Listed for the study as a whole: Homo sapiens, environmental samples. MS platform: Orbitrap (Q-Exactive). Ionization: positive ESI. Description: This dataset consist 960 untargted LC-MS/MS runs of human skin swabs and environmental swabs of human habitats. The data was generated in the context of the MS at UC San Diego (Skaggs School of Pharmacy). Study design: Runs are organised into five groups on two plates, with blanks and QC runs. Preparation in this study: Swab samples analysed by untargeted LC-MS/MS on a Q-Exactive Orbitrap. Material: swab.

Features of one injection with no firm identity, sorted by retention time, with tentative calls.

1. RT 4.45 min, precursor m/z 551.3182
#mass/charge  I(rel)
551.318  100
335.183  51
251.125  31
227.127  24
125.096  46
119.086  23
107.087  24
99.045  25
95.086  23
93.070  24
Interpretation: By mass alone: 125.096 C8H13O+, 119.086 C9H11+, 99.045 C5H7O2+, 95.086 C7H11+, 93.070 C7H9+.

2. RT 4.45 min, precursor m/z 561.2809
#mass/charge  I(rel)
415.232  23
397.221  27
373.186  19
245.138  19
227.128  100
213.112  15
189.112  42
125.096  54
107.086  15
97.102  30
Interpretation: Formula candidates: C29H41N2O9+ (score 0.32, explains 96%); C27H46O10P+ (score 0.14, explains 96%). By mass alone: 125.096 C8H13O+, 107.086 C8H11+, 97.102 C7H13+.

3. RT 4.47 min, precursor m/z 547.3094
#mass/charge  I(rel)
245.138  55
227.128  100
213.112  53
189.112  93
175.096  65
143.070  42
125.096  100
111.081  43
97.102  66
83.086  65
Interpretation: Assigned ions: 227.128 C12H19O4+, 189.112 C9H17O4+, 125.096 C8H13O+, 97.102 C7H13+. Ion formula probably C27H47O11+.

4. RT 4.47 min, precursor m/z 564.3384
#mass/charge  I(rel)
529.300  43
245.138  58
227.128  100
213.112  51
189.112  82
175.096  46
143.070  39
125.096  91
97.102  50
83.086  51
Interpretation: Ion formula probably C27H50NO11+.

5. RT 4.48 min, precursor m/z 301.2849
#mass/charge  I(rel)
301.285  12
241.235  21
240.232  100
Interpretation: Likely lauramidopropyl dimethylamine oxide, CCCCCCCCCCCC(=O)NCCC[N+](C)(C)[O-] or a close isomer (C17H36N2O2, [M+H]+). Likely class: Fatty Acyls.
Possible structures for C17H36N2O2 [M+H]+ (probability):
- lauramidopropyl dimethylamine oxide, CCCCCCCCCCCC(=O)NCCC[N+](C)(C)[O-] 0.76
- none of these 0.24

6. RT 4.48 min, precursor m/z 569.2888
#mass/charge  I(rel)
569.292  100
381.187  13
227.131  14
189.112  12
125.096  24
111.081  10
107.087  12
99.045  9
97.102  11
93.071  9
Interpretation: By mass alone: 125.096 C8H13O+, 111.081 C7H11O+, 99.045 C5H7O2+, 97.102 C7H13+.

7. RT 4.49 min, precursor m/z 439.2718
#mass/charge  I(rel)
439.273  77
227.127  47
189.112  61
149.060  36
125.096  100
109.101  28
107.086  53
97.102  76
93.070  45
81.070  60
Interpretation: By mass alone: 125.096 C8H13O+, 107.086 C8H11+, 97.102 C7H13+, 93.070 C7H9+, 81.070 C6H9+.

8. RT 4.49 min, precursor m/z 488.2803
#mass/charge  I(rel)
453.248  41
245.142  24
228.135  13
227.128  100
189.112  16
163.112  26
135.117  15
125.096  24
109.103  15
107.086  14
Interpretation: By mass alone: 163.112 C11H15O+, 135.117 C10H15+, 125.096 C8H13O+, 107.086 C8H11+.

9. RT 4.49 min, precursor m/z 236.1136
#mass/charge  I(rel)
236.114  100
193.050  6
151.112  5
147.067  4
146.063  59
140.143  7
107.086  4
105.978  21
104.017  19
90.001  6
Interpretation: Formula candidates: C10H22NOS2+ (score 0.75, explains 83%). If right, neutral C10H21NOS2, [M+H]+.

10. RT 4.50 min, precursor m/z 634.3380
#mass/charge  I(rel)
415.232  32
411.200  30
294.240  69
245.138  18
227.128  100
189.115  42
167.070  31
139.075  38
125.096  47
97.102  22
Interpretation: By mass alone: 125.096 C8H13O+, 97.102 C7H13+.

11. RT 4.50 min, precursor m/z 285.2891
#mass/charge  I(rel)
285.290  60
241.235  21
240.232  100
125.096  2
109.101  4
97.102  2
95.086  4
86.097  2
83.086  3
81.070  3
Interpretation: Peaks explained: 240.232 C15H30NO+, 95.086 C7H11+. Likely N-[3-(Dimethylamino)propyl]dodecanamide, CCCCCCCCCCCC(=O)NCCCN(C)C or a close isomer (C17H36N2O, [M+H]+). Likely class: Fatty Acyls.
Possible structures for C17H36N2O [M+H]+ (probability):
- N-[3-(Dimethylamino)propyl]dodecanamide, CCCCCCCCCCCC(=O)NCCCN(C)C 0.88
- none of these 0.12

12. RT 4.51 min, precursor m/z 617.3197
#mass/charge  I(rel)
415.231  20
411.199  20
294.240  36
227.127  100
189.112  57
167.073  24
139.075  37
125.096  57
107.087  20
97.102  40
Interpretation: Ion formula probably C30H49O13+.

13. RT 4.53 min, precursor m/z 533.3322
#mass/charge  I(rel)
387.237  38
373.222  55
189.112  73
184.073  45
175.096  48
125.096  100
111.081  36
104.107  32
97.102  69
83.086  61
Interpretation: By mass alone: 125.096 C8H13O+, 111.081 C7H11O+, 104.107 C5H14NO+, 97.102 C7H13+, 83.086 C6H11+. Commonly read as 104.107 (choline), though other structures fit.

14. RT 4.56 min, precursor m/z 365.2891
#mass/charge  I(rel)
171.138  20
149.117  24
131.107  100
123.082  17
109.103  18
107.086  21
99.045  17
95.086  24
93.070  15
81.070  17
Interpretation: Formula candidates: C19H41O6+ (score 0.66, explains 69%). If right, neutral C19H40O6, [M+H]+. Assuming C19H41O6+: fragments: 149.117 C7H17O3+, 131.107 C7H15O2+, 95.086 C7H11+.

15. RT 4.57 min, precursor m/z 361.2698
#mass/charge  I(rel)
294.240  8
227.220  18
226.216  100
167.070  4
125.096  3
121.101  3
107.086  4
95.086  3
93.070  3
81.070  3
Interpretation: Ion formula probably C18H37N2O5+. A better scan would help confirm this.
Possible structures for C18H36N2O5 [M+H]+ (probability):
- CCCCCCCCCCCC(=O)NCCN(CC(=O)O)C(O)CO 0.28
- none of these 0.72

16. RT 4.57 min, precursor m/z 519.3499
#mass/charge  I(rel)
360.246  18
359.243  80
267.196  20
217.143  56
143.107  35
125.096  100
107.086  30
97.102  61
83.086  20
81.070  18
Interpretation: Assigned ions: 359.243 C19H35O6+, 217.143 C11H21O4+, 125.096 C8H13O+, 97.102 C7H13+. Ion formula probably C27H51O9+.

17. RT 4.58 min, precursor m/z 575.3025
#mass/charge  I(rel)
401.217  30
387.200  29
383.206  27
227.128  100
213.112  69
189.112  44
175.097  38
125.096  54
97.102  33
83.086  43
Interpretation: Assigned ions: 227.128 C12H19O4+, 213.112 C11H17O4+, 125.096 C8H13O+. Ion formula probably C28H47O12+.

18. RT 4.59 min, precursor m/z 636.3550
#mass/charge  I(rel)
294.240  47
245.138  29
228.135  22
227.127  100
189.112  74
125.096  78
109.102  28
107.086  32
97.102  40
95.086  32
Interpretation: Ion formula probably C30H54NO13+.

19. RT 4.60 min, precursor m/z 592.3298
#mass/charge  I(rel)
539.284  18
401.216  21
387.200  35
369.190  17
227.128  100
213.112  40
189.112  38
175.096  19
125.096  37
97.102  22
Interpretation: Ion formula probably C28H50NO12+.

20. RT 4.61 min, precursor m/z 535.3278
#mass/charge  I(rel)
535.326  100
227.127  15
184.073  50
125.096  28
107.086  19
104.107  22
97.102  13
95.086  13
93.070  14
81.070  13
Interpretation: Formula candidates: C31H43N4O4+ (score 0.10, explains 100%). By mass alone: 125.096 C8H13O+, 107.086 C8H11+, 104.107 C5H14NO+, 95.086 C7H11+, 93.070 C7H9+. Commonly read as 104.107 (choline), though other structures fit.

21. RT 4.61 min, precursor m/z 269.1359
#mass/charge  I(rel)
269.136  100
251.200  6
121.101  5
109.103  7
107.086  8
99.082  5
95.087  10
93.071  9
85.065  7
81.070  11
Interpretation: Ion formula probably C12H22NaO5+.

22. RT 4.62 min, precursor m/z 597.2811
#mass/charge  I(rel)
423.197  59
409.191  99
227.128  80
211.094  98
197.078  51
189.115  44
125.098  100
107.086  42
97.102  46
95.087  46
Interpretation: By mass alone: 107.086 C8H11+, 97.102 C7H13+.

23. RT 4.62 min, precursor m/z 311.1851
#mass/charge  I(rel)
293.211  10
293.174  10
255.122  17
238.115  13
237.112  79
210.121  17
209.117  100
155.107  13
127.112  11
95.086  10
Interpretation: Likely formula C17H26O5 ([M+H]+, ion C17H27O5+).

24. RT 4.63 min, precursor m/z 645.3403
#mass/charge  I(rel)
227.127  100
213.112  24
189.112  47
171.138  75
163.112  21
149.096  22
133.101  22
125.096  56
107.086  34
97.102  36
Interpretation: Formula candidates: C39H49O8+ (score 0.12, explains 92%). By mass alone: 149.096 C10H13O+, 133.101 C10H13+, 125.096 C8H13O+, 107.086 C8H11+, 97.102 C7H13+.

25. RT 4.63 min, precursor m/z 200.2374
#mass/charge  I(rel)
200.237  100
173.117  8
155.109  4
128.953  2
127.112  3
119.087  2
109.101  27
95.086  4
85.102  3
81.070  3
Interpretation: Ion formula probably C13H30N+.

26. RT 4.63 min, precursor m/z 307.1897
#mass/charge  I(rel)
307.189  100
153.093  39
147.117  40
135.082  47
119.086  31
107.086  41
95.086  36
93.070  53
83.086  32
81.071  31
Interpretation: Ion formula C18H27O4+; adduct and structure open. A better scan would help confirm this.

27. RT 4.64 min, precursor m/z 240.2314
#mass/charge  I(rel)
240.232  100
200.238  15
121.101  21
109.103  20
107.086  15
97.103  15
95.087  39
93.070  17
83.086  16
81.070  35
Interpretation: Ion formula C15H30NO+; adduct and structure open.

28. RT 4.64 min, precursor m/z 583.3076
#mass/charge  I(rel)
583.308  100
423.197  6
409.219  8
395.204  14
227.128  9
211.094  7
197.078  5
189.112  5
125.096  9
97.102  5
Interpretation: Fragment formulas: 395.204 C19H32NaO7+, 125.096 C8H13O+. Ion formula probably C28H48NaO11+.

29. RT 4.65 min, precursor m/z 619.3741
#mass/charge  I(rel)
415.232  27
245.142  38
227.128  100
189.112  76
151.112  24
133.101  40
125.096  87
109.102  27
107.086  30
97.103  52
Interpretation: Formula candidates: C37H51N2O6+ (score 0.10, explains 81%). By mass alone: 151.112 C10H15O+, 133.101 C10H13+, 125.096 C8H13O+, 109.102 C8H13+, 107.086 C8H11+.

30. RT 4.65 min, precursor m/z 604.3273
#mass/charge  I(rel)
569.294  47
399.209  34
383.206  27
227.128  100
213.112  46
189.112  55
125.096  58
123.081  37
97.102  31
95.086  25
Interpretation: Formula candidates: C31H51NNaO7S+ (score 0.19, explains 100%). By mass alone: 125.096 C8H13O+, 123.081 C8H11O+, 97.102 C7H13+, 95.086 C7H11+.

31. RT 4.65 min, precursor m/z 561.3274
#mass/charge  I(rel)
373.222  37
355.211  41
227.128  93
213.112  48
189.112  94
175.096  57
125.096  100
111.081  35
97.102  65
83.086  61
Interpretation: Ion formula probably C28H49O11+.

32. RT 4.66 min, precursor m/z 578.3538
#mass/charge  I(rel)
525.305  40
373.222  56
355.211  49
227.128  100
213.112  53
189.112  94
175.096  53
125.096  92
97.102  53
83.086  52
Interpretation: Ion formula probably C28H52NO11+.

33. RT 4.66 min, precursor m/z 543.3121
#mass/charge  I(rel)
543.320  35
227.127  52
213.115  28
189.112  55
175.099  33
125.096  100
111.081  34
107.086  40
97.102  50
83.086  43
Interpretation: By mass alone: 125.096 C8H13O+, 111.081 C7H11O+, 107.086 C8H11+, 97.102 C7H13+, 83.086 C6H11+.

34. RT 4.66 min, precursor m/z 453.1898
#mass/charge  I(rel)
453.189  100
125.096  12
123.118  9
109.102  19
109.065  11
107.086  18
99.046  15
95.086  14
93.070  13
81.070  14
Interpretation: By mass alone: 109.102 C8H13+, 107.086 C8H11+, 95.086 C7H11+, 93.070 C7H9+, 81.070 C6H9+.
